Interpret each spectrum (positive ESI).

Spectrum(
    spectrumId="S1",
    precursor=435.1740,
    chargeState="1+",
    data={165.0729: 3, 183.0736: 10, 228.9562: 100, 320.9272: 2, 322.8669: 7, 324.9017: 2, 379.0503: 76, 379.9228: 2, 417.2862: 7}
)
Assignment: Ion formula probably C19H33O7P2+. This scan alone may not settle the call. Some main peaks are unassigned, so the spectrum may be mixed. RT = 1440 s

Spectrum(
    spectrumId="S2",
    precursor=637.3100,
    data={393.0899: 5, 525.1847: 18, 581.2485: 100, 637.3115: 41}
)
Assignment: Candidate ion formulas, none certain: C27H50NaO15+ (89% of fragment height). RT = 1441 s

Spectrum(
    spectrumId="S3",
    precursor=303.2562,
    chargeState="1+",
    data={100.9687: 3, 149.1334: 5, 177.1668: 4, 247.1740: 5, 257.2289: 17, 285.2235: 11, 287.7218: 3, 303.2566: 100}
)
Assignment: Ion formula probably C17H35O4+. Another ion of the same compound would help confirm this. RT = 1450 s

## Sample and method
Organism: Mus musculus
Mass spectrometer: LTQ Orbitrap Velos
Preparation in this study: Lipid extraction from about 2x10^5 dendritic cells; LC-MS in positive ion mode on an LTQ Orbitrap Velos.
Sample: material: dendritic cells; method: lipidomics, positive mode, LTQ Orbitrap Velos; time: 24 h; treatment: mock inoculum
Data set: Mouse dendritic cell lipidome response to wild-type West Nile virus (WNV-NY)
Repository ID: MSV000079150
